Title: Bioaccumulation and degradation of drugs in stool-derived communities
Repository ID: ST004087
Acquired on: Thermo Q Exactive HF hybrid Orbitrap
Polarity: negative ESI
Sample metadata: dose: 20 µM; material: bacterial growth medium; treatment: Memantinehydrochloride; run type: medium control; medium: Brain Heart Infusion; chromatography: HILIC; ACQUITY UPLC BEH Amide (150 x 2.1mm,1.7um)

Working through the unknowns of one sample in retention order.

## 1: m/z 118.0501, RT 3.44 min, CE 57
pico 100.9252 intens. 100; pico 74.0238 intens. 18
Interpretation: Composition C4H8NO3-; not identified further. A better scan would help confirm this.

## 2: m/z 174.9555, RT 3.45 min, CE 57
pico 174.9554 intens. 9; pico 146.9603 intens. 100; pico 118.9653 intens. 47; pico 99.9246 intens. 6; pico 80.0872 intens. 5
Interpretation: Probably not a sample metabolite as such: calcium adduct ion, CaC3H3O6-. Confidence 0.89.

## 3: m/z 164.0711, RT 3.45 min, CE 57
pico 164.0712 intens. 78 C9H10NO2- (precursor); pico 147.0443 intens. 100 C9H7O2- loss of NH3; pico 141.1785 intens. 13; pico 72.0081 intens. 29 C2H2NO2- loss of C7H8; pico 55.8981 intens. 10
Interpretation: C9H10NO2-; most likely C9H11NO2 as [M-H]-. No structure assigned. A better scan would help confirm this. Confidence 0.73.
Structure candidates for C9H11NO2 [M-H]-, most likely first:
  0.32 Phenylalanine, NC(Cc1ccccc1)C(=O)O
  0.68 something else

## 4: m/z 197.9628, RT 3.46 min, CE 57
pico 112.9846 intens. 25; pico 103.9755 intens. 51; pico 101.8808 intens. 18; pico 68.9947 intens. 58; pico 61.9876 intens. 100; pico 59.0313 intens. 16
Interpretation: Probably not a sample metabolite as such: salt cluster ion, C2NO5F3Na-. Confidence 0.97.

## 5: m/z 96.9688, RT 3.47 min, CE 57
pico 96.9687 intens. 12 CH2ClO3- (precursor); pico 79.9565 intens. 2; pico 78.9582 intens. 100 CClO2- loss of H2O; pico 58.0180 intens. 1
Interpretation: Tentative composition CH2ClO3-. A better scan would help confirm this. Confidence 0.79.

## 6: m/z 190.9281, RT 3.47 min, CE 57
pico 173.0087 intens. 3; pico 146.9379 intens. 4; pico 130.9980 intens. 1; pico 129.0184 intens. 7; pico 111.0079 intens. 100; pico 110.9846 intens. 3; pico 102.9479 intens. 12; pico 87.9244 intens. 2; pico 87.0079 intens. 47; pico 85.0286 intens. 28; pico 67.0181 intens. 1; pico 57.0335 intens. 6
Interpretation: Reads as inorganic or metal-containing ion. A better scan would help confirm this. Confidence 0.78. The spectrum may be mixed.

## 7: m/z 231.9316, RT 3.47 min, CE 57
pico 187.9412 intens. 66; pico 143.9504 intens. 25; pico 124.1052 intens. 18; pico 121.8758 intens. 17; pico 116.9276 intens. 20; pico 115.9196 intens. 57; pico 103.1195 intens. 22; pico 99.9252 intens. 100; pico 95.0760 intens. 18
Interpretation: Reads as inorganic or metal-containing ion. Confidence 0.80.

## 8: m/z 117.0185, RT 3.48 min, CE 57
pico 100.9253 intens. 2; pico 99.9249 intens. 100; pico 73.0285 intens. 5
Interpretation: Composition C4H5O4-; not identified further. The spectrum may be mixed.

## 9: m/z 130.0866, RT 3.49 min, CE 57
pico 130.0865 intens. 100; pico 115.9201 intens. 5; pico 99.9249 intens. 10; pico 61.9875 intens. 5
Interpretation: Tentative composition C6H12NO2-.

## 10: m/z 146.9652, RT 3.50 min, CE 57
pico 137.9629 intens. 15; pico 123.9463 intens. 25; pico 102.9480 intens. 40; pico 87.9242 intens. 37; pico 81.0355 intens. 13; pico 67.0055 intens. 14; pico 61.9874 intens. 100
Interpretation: Reads as inorganic or metal-containing ion. Confidence 0.80. The spectrum may be mixed.

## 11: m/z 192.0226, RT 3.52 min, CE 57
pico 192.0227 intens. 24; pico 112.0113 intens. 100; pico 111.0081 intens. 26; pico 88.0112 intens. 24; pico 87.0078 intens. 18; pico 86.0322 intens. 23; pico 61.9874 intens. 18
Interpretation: Composition C6H7O7-; not identified further. The selected precursor is its M+1 isotope peak.

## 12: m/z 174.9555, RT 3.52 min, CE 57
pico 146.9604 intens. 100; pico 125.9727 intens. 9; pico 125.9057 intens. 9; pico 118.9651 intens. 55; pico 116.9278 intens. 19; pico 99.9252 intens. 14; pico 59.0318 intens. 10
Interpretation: Probably not a sample metabolite as such: calcium adduct ion, CaC3H3O6-. Confidence 0.89.

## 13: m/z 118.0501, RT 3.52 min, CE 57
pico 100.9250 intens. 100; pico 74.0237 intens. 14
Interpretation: Composition C4H8NO3-; not identified further. A better scan would help confirm this. The spectrum may be mixed.

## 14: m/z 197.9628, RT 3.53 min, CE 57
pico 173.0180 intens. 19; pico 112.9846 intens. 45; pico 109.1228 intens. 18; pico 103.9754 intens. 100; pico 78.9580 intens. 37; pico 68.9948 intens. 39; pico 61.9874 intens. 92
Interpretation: Probably not a sample metabolite as such: salt cluster ion, C2NO5F3Na-. Confidence 0.97.

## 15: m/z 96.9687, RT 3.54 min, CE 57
pico 96.9688 intens. 12 CH2ClO3- (precursor); pico 86.8864 intens. 1; pico 79.9563 intens. 2; pico 78.9581 intens. 100 CClO2- loss of H2O
Interpretation: Tentative composition CH2ClO3-. A better scan would help confirm this. Confidence 0.79.

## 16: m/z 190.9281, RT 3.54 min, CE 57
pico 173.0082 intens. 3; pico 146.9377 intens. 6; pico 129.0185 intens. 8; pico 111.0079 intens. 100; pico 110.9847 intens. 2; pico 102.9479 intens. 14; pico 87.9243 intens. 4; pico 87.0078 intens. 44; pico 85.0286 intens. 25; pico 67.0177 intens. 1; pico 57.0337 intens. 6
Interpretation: Reads as inorganic or metal-containing ion. A better scan would help confirm this. Confidence 0.78. The spectrum may be mixed.

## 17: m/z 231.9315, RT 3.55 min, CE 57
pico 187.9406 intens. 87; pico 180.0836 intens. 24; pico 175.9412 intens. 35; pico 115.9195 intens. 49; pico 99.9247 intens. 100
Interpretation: Reads as inorganic or metal-containing ion. Confidence 0.65.

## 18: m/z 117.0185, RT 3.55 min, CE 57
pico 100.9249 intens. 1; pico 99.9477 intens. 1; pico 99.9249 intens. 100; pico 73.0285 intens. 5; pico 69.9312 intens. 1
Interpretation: Composition C4H5O4-; not identified further. The spectrum may be mixed.

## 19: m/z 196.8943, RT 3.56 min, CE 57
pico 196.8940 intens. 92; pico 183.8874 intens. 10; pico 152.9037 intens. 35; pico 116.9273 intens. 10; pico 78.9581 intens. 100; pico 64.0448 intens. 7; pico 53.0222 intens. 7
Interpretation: Neutral losses: CO2 to 152.9037.

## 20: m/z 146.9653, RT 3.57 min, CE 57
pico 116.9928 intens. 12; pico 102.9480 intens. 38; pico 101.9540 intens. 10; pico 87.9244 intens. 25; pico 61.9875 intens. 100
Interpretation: Reads as inorganic or metal-containing ion. A better scan would help confirm this. Confidence 0.78. The spectrum may be mixed.

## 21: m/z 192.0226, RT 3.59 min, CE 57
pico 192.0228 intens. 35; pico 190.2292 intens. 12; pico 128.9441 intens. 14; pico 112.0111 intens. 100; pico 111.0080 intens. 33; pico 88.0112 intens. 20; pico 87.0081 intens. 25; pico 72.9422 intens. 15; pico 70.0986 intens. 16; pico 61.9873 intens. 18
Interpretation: Composition C6H7O7-; not identified further. The selected precursor is its M+1 isotope peak.

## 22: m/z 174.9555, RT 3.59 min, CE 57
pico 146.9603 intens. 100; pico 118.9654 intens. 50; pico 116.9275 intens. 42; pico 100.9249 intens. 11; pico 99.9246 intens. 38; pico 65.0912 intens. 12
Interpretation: Reads as inorganic or metal-containing ion. Confidence 0.80.
